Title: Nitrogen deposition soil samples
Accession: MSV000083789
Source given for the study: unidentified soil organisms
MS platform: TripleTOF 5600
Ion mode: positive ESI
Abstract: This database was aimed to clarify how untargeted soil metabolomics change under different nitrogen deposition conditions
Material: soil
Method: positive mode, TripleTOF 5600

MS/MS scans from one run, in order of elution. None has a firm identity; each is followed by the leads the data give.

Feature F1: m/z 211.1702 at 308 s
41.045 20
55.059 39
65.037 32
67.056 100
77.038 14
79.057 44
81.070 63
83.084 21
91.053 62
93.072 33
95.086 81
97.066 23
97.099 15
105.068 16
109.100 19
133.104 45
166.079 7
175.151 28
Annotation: Ion formula C13H23O2+; adduct and structure open.
Peaks:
- 109.100 C8H13+ loss of C5H10O2
- 105.068 C8H9+ loss of C5H14O2
- 97.066 C6H9O+ loss of C7H14O
- 95.086 C7H11+ loss of C6H12O2
- 91.053 C7H7+ loss of C6H16O2
- 83.084 C6H11+ loss of C7H12O2
- 81.070 C6H9+ loss of C7H14O2
- 77.038 C6H5+ loss of C7H18O2
- 65.037 C5H5+ loss of C8H18O2

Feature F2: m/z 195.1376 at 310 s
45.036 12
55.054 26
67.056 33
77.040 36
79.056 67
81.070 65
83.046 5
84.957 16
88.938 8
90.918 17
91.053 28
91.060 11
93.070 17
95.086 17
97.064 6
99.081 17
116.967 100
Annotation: Ion C12H19O2+, likely [M+H]+ of C12H18O2; structure open. Some main peaks are unassigned, so the spectrum may be mixed.

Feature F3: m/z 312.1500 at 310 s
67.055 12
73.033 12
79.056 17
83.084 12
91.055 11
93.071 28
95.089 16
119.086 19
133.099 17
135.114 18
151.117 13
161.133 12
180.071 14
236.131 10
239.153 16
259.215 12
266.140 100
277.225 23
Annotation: By mass alone: 161.133 C12H17+, 119.086 C9H11+, 93.071 C7H9+, 83.084 C6H11+, 67.055 C5H7+. Formula: undetermined. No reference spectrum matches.

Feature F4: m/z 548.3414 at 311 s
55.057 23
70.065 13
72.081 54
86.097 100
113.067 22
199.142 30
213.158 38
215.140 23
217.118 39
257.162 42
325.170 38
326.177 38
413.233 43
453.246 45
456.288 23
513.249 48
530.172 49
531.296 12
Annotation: By mass alone: 86.097 C5H12N+, 72.081 C4H10N+, 70.065 C4H8N+. Formula: undetermined. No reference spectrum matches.

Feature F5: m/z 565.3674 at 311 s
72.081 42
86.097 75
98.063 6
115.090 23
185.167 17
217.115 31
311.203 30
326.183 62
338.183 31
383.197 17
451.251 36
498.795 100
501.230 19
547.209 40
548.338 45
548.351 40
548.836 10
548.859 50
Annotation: Precursor loses NH3 to 548.338. By mass alone: 86.097 C5H12N+, 72.081 C4H10N+. Formula: undetermined. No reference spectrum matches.

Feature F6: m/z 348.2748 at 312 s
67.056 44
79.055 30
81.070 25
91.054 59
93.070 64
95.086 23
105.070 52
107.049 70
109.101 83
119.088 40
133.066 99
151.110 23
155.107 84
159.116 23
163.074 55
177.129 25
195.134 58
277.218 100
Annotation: Ion formula probably C18H38NO5+.
Peaks:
- 277.218 C18H29O2+ loss of H9NO3
- 163.074 C10H11O2+ loss of C8H27NO3
- 159.116 C12H15+ loss of C6H23NO5
- 155.107 C9H15O2+ loss of C9H23NO3
- 109.101 C8H13+
- 107.049 C7H7O+
- 105.070 C8H9+
- 95.086 C7H11+
- 93.070 C7H9+
- 91.054 C7H7+
- 81.070 C6H9+
- 79.055 C6H7+

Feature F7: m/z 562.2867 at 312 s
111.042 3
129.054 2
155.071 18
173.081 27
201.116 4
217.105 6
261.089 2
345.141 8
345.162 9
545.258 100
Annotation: Ion formula probably C26H44NO12+.
Peaks:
- 545.258 C26H41O12+ loss of NH3
- 345.141 C12H25O11+
- 217.105 C10H17O5+
- 173.081 C8H13O4+
- 155.071 C8H11O3+

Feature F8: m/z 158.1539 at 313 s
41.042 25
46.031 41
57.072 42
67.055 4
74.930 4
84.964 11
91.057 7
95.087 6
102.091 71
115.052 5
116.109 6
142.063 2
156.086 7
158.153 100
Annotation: Ion formula probably C9H20NO+. This scan alone may not settle the call.

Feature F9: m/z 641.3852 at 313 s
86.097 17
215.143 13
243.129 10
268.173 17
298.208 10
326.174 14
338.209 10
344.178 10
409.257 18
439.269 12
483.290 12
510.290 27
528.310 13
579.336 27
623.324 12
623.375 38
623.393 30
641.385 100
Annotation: Precursor loses H2O to 623.375. By mass alone: 86.097 C5H12N+. Formula: undetermined. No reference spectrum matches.

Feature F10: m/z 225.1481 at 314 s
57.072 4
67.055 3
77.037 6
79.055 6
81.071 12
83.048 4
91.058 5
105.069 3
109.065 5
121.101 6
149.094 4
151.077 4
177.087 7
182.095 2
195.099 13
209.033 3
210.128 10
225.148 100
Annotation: Ion formula probably C13H21O3+. This scan alone may not settle the call.

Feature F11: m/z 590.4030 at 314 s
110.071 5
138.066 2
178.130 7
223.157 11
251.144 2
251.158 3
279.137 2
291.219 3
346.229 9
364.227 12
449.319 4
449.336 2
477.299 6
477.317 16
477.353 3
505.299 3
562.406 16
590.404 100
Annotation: Ion C30H52N7O5+, likely [M+H]+ of C30H51N7O5; structure open. This scan alone may not settle the call.
Peaks:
- 590.404 C30H52N7O5+ (precursor)
- 562.406 C29H52N7O4+ loss of CO
- 477.317 C24H41N6O4+ loss of C6H11NO
- 477.299 C27H37N6O2+ loss of C3H15NO3
- 364.227 C13H30N7O5+
- 251.144 C18H19O+
- 178.130 C5H16N5O2+
- 138.066 C6H8N3O+
- 110.071 C5H8N3+

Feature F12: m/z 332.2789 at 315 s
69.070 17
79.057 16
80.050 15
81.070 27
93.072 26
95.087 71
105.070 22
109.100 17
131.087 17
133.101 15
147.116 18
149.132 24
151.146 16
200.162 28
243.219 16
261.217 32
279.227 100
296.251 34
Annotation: Ion formula probably C18H38NO4+. This scan alone may not settle the call.

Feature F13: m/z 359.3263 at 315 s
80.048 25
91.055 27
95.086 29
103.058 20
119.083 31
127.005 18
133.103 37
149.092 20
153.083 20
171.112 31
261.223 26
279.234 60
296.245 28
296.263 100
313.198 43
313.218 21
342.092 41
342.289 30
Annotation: Ion formula probably C20H43N2O3+. The call may need more than this one scan.

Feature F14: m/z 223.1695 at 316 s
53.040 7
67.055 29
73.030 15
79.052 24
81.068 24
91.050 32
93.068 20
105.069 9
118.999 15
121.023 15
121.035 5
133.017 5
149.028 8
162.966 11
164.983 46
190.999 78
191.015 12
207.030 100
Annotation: Ion formula probably C14H23O2+. This scan alone may not settle the call. Some main peaks are unassigned, so the spectrum may be mixed.

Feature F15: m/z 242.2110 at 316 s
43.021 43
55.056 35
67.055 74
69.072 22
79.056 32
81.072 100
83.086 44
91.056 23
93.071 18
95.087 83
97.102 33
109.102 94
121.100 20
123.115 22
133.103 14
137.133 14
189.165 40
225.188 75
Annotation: Ion formula C14H28NO2+; adduct and structure open.
Peaks:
- 189.165 C14H21+ loss of 2 H2O + NH3
- 137.133 C10H17+ loss of C4H11NO2
- 121.100 C9H13+ loss of C5H15NO2
- 109.102 C8H13+ loss of C6H15NO2
- 97.102 C7H13+ loss of C7H15NO2
- 95.087 C7H11+ loss of C7H17NO2
- 93.071 C7H9+ loss of C7H19NO2
- 83.086 C6H11+ loss of C8H17NO2
- 67.055 C5H7+ loss of C9H21NO2

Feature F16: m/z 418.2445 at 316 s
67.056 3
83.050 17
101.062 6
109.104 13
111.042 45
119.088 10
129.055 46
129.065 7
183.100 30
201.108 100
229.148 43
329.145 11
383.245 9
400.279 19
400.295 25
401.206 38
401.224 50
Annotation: Ion formula C20H36NO8+; adduct and structure open. This scan alone may not settle the call. Some main peaks are unassigned, so the spectrum may be mixed.

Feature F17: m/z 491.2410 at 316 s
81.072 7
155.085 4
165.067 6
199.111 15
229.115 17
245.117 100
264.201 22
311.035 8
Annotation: Ion C30H35O6+, likely [M+H]+ of C30H34O6; structure open. This scan alone may not settle the call.
Peaks:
- 245.117 C15H17O3+
- 199.111 C14H15O+

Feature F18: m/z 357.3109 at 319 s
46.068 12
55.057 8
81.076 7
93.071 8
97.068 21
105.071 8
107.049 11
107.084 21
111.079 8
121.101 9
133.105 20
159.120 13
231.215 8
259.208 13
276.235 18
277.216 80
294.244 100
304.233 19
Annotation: By mass alone: 93.071 C7H9+. Tentative formulas, best first: C20H41N2O3+, score 0.22. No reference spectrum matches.

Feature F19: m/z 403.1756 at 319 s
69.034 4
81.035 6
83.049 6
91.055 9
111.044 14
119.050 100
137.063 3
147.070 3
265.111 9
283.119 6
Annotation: Ion C22H27O7+, likely [M+H]+ of C22H26O7; structure open. Likely class: Benzene and substituted derivatives.
Peaks:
- 283.119 C14H19O6+ loss of C8H8O
- 119.050 C8H7O+
- 111.044 C6H7O2+
- 91.055 C7H7+
- 83.049 C5H7O+
- 69.034 C4H5O+

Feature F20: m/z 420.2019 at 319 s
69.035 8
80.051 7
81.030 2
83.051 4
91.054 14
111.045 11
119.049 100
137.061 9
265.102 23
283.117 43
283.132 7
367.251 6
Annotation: Ion C22H30NO7+, likely [M+NH4]+ of C22H26O7; structure open.
Peaks:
- 283.132 C18H19O3+ loss of C4H11NO4
- 283.117 C14H19O6+ loss of C8H11NO
- 137.061 C8H9O2+
- 119.049 C8H7O+
- 111.045 C6H7O2+
- 91.054 C7H7+

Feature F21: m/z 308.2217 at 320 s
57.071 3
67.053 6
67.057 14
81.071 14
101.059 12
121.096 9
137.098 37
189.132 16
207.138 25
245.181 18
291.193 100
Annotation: Ion formula probably C18H30NO3+.
Peaks:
- 291.193 C18H27O3+ loss of NH3
- 207.138 C13H19O2+ loss of C5H11NO
- 101.059 C5H9O2+
- 81.071 C6H9+
- 67.053 C5H7+

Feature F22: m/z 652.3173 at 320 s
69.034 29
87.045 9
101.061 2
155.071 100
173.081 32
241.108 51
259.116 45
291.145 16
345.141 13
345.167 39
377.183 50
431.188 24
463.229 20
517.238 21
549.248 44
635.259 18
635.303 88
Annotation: Ion formula probably C29H50NO15+. Likely class: Carboxylic acids and derivatives.
Peaks:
- 431.188 C20H31O10+
- 377.183 C17H29O9+
- 345.141 C12H25O11+
- 291.145 C13H23O7+
- 259.116 C12H19O6+
- 241.108 C12H17O5+
- 173.081 C8H13O4+
- 155.071 C8H11O3+
- 87.045 C4H7O2+
- 69.034 C4H5O+

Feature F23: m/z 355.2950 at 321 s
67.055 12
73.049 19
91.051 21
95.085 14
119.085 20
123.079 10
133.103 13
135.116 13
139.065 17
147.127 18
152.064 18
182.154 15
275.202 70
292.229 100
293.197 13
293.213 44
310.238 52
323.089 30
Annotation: Ion formula probably C20H39N2O3+.
Peaks:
- 310.238 C18H32NO3+ loss of C2H7N
- 292.229 C18H30NO2+ loss of C2H9NO
- 182.154 C11H20NO+ loss of C9H19NO2
- 135.116 C10H15+
- 119.085 C9H11+
- 95.085 C7H11+
- 91.051 C2H7N2O2+
- 67.055 C5H7+
Structure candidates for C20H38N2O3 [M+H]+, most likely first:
- CN(C)CCCN1CCC2(CCC(CCCO)(CCC(=O)O)CC2)C1 (in silico) (0.21)
- something else (0.79)

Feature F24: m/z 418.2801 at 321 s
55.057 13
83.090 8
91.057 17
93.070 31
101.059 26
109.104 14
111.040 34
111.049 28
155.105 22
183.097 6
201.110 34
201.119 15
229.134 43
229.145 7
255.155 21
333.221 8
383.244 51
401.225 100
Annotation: Precursor loses H2O + NH3 to 383.244. By mass alone: 93.070 C7H9+. Formula: undetermined. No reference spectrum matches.

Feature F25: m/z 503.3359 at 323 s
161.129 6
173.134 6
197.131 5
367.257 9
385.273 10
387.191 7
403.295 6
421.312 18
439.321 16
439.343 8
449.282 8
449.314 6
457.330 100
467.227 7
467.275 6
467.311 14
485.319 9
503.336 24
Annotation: Ion formula probably C30H47O6+.
Peaks:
- 503.336 C30H47O6+ (precursor)
- 467.311 C30H43O4+ loss of 2 H2O
- 457.330 C29H45O4+ loss of CH2O2
- 439.321 C29H43O3+ loss of CH2O2 + H2O
- 421.312 C29H41O2+ loss of CH6O4
- 385.273 C25H37O3+ loss of C5H10O3
- 197.131 C15H17+
- 173.134 C13H17+
